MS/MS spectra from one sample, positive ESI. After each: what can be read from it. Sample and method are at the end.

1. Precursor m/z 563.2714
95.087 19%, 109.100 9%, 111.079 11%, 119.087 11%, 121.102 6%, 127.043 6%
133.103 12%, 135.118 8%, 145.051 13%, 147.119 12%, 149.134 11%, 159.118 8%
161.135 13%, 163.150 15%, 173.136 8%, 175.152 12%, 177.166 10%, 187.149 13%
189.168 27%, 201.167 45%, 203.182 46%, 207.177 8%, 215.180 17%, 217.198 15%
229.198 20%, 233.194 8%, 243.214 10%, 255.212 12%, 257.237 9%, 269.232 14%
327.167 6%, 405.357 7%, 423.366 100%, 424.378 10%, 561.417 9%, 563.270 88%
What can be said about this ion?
Fragments with one fitting formula: 163.150 C12H19+, 159.118 C12H15+, 149.134 C11H17+, 147.119 C11H15+, 135.118 C10H15+, 121.102 C9H13+, 119.087 C9H11+, 95.087 C7H11+. Formula: undetermined. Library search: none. Elutes at 7.7 min.

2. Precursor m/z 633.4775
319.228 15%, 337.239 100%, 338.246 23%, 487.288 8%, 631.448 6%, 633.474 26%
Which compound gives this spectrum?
C36H66NaO7+; most likely C36H66O7 as [M+Na]+. No structure assigned. Confidence 0.71. Elutes at 7.7 min.
Candidates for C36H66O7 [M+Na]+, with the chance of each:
  CCCCCC=CCC(O)C(O)CCCCCCCC(=O)OC(CCCCCCCC(=O)O)C(O)CC=CCCCCC (in silico) (6%)
  CCCCCC=CCC(O)C(O)CCCCCCCC(=O)OC(CC=CCCCCC)C(O)CCCCCCCC(=O)O (in silico) (3%)
  CCCCCCC(O)CC=CCCCCCCC(O)C(=O)OC(CCCCCCC=CCC(O)CCCCCC)C(=O)O (in silico) (3%)
  something else (88%)

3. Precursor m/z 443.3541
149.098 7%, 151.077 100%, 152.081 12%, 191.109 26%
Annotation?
Ion formula C29H47O3+; adduct and structure open. A better scan would help confirm this. Confidence 0.95. Elutes at 7.7 min.
Peak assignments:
  149.098 = C10H13O+
  151.077 = C9H11O2+
  191.109 = C12H15O2+

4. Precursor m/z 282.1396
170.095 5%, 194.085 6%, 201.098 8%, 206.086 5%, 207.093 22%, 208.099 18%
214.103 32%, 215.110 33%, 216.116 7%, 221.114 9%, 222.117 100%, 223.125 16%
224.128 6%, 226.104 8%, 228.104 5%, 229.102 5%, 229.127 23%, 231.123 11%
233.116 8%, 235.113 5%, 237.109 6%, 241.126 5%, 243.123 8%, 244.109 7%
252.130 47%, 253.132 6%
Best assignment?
Precursor loses CH2O to 252.130, C2H4O2 to 222.117. Formula: undetermined. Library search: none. Elutes at 7.7 min.

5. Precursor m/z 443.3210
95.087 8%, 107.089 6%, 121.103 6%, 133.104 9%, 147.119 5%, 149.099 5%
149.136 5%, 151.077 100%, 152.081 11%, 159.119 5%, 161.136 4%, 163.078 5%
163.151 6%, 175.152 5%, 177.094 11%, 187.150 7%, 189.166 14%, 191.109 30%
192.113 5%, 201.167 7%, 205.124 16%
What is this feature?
Fragments with one fitting formula: 151.077 C9H11O2+, 147.119 C11H15+, 95.087 C7H11+. Formula: undetermined. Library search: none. Elutes at 7.7 min.

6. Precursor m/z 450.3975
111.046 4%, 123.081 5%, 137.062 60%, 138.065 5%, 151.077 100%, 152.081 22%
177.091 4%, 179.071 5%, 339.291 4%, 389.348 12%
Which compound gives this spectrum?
Tentative composition C28H52NO3+. Confidence 0.59. Elutes at 7.6 min.
Peak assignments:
  111.046 = C6H7O2+
  123.081 = C8H11O+
  137.062 = C8H9O2+
  151.077 = C9H11O2+
  179.071 = C10H11O3+
  339.291 = C21H39O3+

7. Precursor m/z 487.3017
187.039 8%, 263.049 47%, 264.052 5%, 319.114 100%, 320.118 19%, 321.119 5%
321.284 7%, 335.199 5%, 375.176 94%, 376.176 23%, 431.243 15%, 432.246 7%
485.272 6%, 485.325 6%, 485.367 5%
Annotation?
Tentatively CC(C)(C)c1cc2c(c(C(C)(C)C)c1)OP(=O)(O)Oc1c(cc(C(C)(C)C)cc1C(C)(C)C)C2 (C29H43O4P, [M+H]+). Confidence 0.57. Elutes at 7.5 min.
Candidates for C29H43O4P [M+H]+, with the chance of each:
  CC(C)(C)c1cc2c(c(C(C)(C)C)c1)OP(=O)(O)Oc1c(cc(C(C)(C)C)cc1C(C)(C)C)C2 (57%)
  something else (43%)
Peak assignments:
  263.049 = C13H12O4P+
  319.114 = C17H20O4P+
  375.176 = C21H28O4P+

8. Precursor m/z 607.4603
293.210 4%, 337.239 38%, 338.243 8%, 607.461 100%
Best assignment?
Tentative composition C34H64NaO7+. Elutes at 7.3 min.
Peak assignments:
  293.210 = C16H30NaO3+
  607.461 = C34H64NaO7+ (precursor)

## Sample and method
Sample origin: Mus musculus
MS platform: maXis
Run details: treatment: Salmonella infection; method: C18 reverse phase, positive ESI, Bruker maXis Impact; health: healthy; time: day 10; sex: female; extract: 50% methanol; material: feces
Project: SEED - Mouse Fecal Samples
Tags: mouse, fecal, CMI, SEED
Repository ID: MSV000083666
